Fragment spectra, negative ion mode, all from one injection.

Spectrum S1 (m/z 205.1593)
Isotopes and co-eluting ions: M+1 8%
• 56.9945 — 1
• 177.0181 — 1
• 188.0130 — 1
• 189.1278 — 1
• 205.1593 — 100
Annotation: Tentative composition C14H21O-. It comes off at 12.3 min. CE 35.

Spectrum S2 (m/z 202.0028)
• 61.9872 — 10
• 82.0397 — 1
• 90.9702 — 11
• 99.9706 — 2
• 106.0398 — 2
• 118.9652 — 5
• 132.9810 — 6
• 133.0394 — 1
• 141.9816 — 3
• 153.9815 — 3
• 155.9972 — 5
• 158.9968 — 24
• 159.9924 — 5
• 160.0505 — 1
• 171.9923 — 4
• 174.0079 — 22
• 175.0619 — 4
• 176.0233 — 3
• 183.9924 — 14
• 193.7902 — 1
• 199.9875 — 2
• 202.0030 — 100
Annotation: Likely inorganic or metal-containing ion. This scan alone may not settle the call. (p = 0.78). It comes off at 12.2 min. CE 35.

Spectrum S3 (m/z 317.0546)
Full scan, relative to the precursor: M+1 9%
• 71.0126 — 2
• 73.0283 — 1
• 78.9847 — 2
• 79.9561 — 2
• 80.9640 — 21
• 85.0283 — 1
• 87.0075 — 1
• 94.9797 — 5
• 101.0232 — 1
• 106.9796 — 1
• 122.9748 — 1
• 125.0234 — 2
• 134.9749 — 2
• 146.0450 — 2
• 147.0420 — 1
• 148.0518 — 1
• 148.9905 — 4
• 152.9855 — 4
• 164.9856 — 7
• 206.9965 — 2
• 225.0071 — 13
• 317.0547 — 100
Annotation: Small ions: 125.0234 C6H5O3-, 71.0126 C3H3O2-. It comes off at 12.4 min. CE 35.

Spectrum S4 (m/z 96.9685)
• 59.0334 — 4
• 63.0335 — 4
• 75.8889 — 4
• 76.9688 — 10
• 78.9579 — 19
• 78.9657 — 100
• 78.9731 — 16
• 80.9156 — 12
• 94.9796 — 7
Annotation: Likely inorganic or metal-containing ion. (p = 0.80). It comes off at 12.4 min. CE 35.

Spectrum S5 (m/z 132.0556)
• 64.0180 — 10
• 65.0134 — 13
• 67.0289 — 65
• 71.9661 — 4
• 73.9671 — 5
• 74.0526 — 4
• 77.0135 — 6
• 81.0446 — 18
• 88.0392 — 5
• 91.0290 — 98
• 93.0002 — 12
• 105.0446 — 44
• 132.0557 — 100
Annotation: Neutral losses: HCN to 105.0446. Small ions: 105.0446 C6H5N2-, 91.0290 C5H3N2-, 64.0180 C4H2N-. It comes off at 12.4 min. CE 35.

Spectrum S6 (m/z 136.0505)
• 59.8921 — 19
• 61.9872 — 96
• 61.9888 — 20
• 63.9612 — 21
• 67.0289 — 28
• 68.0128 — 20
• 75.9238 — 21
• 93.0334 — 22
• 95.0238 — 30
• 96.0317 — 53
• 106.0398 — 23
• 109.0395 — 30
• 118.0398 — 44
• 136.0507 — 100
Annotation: Tentative composition C6H6N3O-. (p = 0.64). It comes off at 12.2 min. CE 35.
Annotated peaks: 67.0289: C3H3N2- (C3H3NO lost) | 68.0128: C3H2NO- (C3H4N2 lost) | 95.0238: C4H3N2O- (C2H3N lost) | 96.0317: C4H4N2O-• | 106.0398: C5H4N3- (CH2O lost) | 109.0395: C5H5N2O- (HCN lost) | 118.0398: C6H4N3- (H2O lost) | 136.0507: C6H6N3O- (precursor)

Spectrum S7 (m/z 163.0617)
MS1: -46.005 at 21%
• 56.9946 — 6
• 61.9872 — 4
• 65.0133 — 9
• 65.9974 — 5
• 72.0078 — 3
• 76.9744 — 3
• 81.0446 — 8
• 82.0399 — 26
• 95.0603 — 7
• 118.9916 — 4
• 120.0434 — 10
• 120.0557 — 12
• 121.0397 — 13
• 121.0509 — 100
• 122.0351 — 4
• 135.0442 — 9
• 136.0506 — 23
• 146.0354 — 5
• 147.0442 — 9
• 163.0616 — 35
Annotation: Ion formula C7H7N4O-; adduct and structure open. This scan alone may not settle the call. (p = 0.95). It comes off at 12.3 min. CE 35.
Annotated peaks: 65.0133: C3HN2- (C4H6N2O lost) | 65.9974: C3NO- (C4H7N3 lost) | 81.0446: C4H5N2- (C3H2N2O lost) | 82.0399: C3H4N3- (C4H3NO lost) | 95.0603: C5H7N2- (C2N2O lost) | 120.0557: C6H6N3- (HNCO lost) | 121.0397: C6H5N2O- (CH2N2 lost) | 121.0509: C5H5N4- (C2H2O lost) | 136.0506: C6H6N3O- (HCN lost) | 146.0354: C7H4N3O- (NH3 lost) | 163.0616: C7H7N4O- (precursor)

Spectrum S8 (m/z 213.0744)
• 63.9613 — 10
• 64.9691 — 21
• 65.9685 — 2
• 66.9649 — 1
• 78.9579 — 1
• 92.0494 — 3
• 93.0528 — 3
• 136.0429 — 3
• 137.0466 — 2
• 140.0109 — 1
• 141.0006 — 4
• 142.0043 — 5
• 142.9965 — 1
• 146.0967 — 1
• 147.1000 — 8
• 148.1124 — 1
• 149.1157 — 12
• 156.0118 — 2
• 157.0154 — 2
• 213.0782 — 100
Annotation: Small ions: 92.0494 C6H6N-. The spectrum may be mixed. It comes off at 12.2 min. CE 35.

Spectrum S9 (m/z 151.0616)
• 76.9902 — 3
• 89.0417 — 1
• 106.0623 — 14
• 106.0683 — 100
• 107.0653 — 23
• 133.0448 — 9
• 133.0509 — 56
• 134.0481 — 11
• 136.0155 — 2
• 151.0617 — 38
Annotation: Neutral losses: H2O to 133.0509. Small ions: 133.0509 C6H5N4-. It comes off at 12.3 min. CE 35.

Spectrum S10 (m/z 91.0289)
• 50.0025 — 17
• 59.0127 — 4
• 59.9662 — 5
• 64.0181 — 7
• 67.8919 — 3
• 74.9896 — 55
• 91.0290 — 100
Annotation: Small ions: 64.0181 C4H2N-. The spectrum may be mixed. It comes off at 12.4 min. CE 35.

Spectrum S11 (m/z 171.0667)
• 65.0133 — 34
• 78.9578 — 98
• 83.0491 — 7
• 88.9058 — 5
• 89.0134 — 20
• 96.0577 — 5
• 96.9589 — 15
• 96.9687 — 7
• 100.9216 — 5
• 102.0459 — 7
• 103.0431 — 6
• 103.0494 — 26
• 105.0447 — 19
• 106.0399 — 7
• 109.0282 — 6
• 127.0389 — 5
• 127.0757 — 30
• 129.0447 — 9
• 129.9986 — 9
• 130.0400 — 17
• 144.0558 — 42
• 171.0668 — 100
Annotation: Tentative composition C9H7N4-. The call may need more than this one scan. The spectrum may be mixed. It comes off at 12.3 min. CE 35.

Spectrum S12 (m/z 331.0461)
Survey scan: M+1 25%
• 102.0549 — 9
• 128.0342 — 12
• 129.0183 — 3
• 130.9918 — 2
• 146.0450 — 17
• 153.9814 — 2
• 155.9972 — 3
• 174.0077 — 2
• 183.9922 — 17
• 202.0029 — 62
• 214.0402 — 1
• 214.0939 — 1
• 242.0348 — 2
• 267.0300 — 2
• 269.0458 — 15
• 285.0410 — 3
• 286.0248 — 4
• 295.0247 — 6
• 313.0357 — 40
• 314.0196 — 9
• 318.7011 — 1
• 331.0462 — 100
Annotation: Neutral losses: C5H7NO3 to 202.0029. Small ions: 128.0342 C5H6NO3-, 102.0549 C4H8NO2-. It comes off at 12.3 min. CE 35.

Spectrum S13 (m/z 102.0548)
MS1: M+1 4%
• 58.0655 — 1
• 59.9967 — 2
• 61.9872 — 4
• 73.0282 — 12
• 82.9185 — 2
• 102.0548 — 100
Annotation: Neutral losses: CO2 to 58.0655. Small ions: 73.0282 C3H5O2-, 58.0655 C3H8N-. It comes off at 12.3 min. CE 35.

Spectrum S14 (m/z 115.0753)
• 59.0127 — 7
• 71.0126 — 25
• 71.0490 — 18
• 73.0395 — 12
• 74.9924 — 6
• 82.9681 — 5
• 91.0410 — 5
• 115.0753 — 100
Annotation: Small ions: 73.0395 C2H5N2O-, 71.0126 C3H3O2-, 59.0127 C2H3O2-. The spectrum may be mixed. It comes off at 12.4 min. CE 35.

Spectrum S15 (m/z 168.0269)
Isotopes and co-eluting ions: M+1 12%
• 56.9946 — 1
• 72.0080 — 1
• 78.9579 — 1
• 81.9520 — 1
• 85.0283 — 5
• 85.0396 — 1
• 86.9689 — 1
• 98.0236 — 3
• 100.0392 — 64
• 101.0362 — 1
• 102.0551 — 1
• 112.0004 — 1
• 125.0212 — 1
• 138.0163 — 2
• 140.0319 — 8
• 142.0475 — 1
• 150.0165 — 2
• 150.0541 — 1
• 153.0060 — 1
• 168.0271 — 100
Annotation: C5H7NNaO4-; most likely C5H9NO4 as [M+Na-2H]-. No structure assigned. This ion alone may not settle the call. (p = 0.77). It comes off at 12.3 min. CE 35.
Annotated peaks: 85.0283: C4H5O2- (CH2NNaO2 lost) | 98.0236: C4H4NO2- (CH3NaO2 lost) | 100.0392: C4H6NO2- (CHNaO2 lost) | 140.0319: C4H7NNaO3- (CO lost) | 168.0271: C5H7NNaO4- (precursor)

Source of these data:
Acquired on: Q Exactive
Run details: latitude and longitude as deposited: 48.15 N, 123.01 W; method: HILIC negative mode DDA; time: 24 hours; setting: Puget Sound seawater, 8 m depth, summer; material: marine particulate matter on filter; dose: 90 nM; treatment: 13C7,15N-labelled homarine
Project: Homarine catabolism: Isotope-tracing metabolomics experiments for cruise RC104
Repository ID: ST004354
